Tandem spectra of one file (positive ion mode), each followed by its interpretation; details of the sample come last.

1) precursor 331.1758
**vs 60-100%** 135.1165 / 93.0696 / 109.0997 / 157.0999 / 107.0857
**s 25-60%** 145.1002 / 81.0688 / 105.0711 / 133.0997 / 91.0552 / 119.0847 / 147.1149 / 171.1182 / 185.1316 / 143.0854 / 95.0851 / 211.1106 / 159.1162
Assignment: Ion formula probably C16H27O7+. The call may need more than this one scan. Elutes at 798 s.
Peak assignments: m/z 211.1106 C15H15O+; m/z 185.1316 C14H17+; m/z 171.1182 C13H15+; m/z 159.1162 C12H15+; m/z 157.0999 C12H13+; m/z 147.1149 C11H15+; m/z 145.1002 C11H13+; m/z 143.0854 C11H11+; m/z 135.1165 C10H15+; m/z 133.0997 C10H13+; m/z 119.0847 C9H11+; m/z 109.0997 C8H13+; m/z 107.0857 C8H11+; m/z 105.0711 C8H9+; m/z 95.0851 C7H11+; m/z 93.0696 C7H9+; m/z 91.0552 C7H7+; m/z 81.0688 C6H9+

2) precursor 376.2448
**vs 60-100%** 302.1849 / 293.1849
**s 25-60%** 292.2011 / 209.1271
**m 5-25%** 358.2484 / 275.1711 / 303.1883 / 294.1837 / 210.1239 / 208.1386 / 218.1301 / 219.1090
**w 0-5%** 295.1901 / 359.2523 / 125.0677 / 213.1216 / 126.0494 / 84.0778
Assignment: Ion formula probably C22H34NO4+. A better scan would help confirm this. Elutes at 773 s.
Peak assignments: m/z 294.1837 C20H24NO+ (loss of C2H10O3)

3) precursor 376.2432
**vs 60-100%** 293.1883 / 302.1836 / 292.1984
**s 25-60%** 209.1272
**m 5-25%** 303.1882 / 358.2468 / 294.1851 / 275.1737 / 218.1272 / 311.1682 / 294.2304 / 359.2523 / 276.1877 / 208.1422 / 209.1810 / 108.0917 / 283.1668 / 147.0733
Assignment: Ion formula probably C22H34NO4+. A better scan would help confirm this. Elutes at 773 s.

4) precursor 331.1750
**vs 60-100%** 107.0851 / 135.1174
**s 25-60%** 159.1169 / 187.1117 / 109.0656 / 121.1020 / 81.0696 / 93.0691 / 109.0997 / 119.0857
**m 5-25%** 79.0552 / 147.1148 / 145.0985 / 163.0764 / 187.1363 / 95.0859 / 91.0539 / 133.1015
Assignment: Ion formula probably C16H27O7+. The call may need more than this one scan. Elutes at 890 s.
Peak assignments: m/z 187.1117 C13H15O+; m/z 163.0764 C10H11O2+; m/z 159.1169 C12H15+; m/z 147.1148 C11H15+; m/z 135.1174 C10H15+; m/z 133.1015 C10H13+; m/z 121.1020 C9H13+; m/z 119.0857 C9H11+; m/z 109.0997 C8H13+; m/z 109.0656 C7H9O+; m/z 107.0851 C8H11+; m/z 95.0859 C7H11+; m/z 93.0691 C7H9+; m/z 91.0539 C7H7+; m/z 81.0696 C6H9+; m/z 79.0552 C6H7+

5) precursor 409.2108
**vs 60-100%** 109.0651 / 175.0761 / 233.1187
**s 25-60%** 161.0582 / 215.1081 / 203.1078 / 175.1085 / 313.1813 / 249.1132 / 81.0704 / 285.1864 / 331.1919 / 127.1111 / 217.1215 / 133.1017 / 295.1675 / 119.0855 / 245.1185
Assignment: Likely calcium adduct ion: CaC17H37O8+. Elutes at 682 s.

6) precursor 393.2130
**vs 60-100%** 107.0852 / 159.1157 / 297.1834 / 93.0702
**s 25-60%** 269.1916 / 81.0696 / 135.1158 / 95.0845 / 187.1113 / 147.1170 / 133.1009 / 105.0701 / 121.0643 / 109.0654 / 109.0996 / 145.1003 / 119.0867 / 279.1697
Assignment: Ion formula probably C24H29N2O3+. The call may need more than this one scan. Elutes at 834 s.
Possible structures for C24H28N2O3 [M+H]+ (probability): 38% Alternarizine A, CC(C)=CCOc1ccc(CC2NC(=O)C(Cc3ccccc3)N(C)C2=O)cc1; 62% other
Peak assignments: m/z 297.1834 C20H25O2+ (loss of C4H4N2O); m/z 279.1697 C15H23N2O3+; m/z 269.1916 C19H25O+; m/z 187.1113 C13H15O+; m/z 159.1157 C12H15+; m/z 147.1170 C11H15+; m/z 145.1003 C11H13+; m/z 135.1158 C10H15+; m/z 133.1009 C10H13+; m/z 121.0643 C8H9O+; m/z 119.0867 C9H11+; m/z 109.0996 C8H13+; m/z 109.0654 C7H9O+; m/z 107.0852 C8H11+; m/z 105.0701 C8H9+; m/z 95.0845 C7H11+; m/z 93.0702 C7H9+; m/z 81.0696 C6H9+

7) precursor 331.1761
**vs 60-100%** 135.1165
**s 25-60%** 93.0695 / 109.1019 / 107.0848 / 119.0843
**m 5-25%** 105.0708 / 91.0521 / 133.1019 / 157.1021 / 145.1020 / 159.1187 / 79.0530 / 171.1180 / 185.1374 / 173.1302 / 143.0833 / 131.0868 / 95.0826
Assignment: Ion formula probably C16H27O7+. The call may need more than this one scan. Elutes at 797 s.
Peak assignments: m/z 171.1180 C13H15+; m/z 157.1021 C12H13+; m/z 145.1020 C11H13+; m/z 135.1165 C10H15+; m/z 133.1019 C10H13+; m/z 131.0868 C10H11+; m/z 119.0843 C9H11+; m/z 109.1019 C8H13+; m/z 107.0848 C8H11+; m/z 105.0708 C8H9+; m/z 93.0695 C7H9+; m/z 79.0530 C6H7+

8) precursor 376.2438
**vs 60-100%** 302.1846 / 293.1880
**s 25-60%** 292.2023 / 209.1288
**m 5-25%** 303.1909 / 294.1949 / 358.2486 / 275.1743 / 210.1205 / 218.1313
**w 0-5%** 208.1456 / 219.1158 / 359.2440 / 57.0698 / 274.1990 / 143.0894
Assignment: Ion formula probably C22H34NO4+. A better scan would help confirm this. Elutes at 771 s.
Peak assignments: m/z 293.1880 C21H25O+ (loss of CH9NO3); m/z 57.0698 C4H9+

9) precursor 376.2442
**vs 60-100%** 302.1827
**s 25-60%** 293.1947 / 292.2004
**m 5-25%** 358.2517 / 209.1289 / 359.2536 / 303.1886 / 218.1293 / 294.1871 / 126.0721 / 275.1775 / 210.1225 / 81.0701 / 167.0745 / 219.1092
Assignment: Ion formula probably C22H34NO4+. A better scan would help confirm this. Elutes at 769 s.

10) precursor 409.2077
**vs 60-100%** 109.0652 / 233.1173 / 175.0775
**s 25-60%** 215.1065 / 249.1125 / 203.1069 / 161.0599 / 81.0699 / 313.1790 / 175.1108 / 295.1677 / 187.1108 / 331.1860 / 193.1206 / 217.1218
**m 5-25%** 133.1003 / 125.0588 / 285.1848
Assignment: Likely calcium adduct ion: CaC17H37O8+. Elutes at 681 s.

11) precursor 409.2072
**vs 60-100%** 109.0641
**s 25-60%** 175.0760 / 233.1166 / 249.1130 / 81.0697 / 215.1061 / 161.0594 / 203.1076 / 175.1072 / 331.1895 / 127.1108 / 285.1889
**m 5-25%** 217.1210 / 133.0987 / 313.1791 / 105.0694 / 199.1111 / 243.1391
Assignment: Likely calcium adduct ion: CaC17H37O8+. Elutes at 678 s.

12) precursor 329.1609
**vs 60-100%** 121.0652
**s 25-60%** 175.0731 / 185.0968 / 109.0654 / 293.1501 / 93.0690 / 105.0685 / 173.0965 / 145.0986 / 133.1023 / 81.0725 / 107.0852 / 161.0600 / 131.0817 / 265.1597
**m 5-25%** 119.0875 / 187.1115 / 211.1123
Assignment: Ion formula probably C16H25O7+. This ion alone may not settle the call. Elutes at 806 s.
Peak assignments: m/z 211.1123 C15H15O+; m/z 187.1115 C13H15O+; m/z 185.0968 C13H13O+; m/z 175.0731 C11H11O2+; m/z 173.0965 C12H13O+; m/z 161.0600 C10H9O2+; m/z 133.1023 C10H13+; m/z 121.0652 C8H9O+; m/z 109.0654 C7H9O+; m/z 107.0852 C8H11+; m/z 105.0685 C8H9+; m/z 93.0690 C7H9+

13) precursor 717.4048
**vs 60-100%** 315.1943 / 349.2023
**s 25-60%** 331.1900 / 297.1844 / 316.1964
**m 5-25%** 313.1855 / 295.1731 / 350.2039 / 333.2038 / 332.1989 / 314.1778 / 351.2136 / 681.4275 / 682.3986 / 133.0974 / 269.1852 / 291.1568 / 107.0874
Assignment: Ion formula probably C36H61O14+. Elutes at 871 s.
Peak assignments: m/z 349.2023 C20H29O5+; m/z 333.2038 C20H29O4+; m/z 331.1900 C20H27O4+; m/z 315.1943 C20H27O3+; m/z 313.1855 C13H29O8+; m/z 297.1844 C20H25O2+; m/z 295.1731 C13H27O7+; m/z 291.1568 C17H23O4+

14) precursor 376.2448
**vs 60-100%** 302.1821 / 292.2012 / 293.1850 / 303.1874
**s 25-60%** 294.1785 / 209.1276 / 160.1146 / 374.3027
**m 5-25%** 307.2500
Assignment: Ion formula probably C22H34NO4+. A better scan would help confirm this. Elutes at 768 s.

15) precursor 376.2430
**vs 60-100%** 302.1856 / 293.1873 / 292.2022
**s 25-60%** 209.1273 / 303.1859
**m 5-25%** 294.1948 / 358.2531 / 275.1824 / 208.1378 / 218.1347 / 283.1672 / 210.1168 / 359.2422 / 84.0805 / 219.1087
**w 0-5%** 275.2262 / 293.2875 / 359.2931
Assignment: Ion formula probably C22H34NO4+. A better scan would help confirm this. Elutes at 774 s.
Peak assignments: m/z 293.1873 C21H25O+ (loss of CH9NO3); m/z 283.1672 C19H23O2+ (loss of C3H11NO2); m/z 275.1824 C21H23+; m/z 84.0805 C5H10N+

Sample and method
Organism: Eremophila exilifolia
Instrument: micrOTOF-Q II
Setting: eremean
Phylogenetic clade: h
Material: leaf extract
Title: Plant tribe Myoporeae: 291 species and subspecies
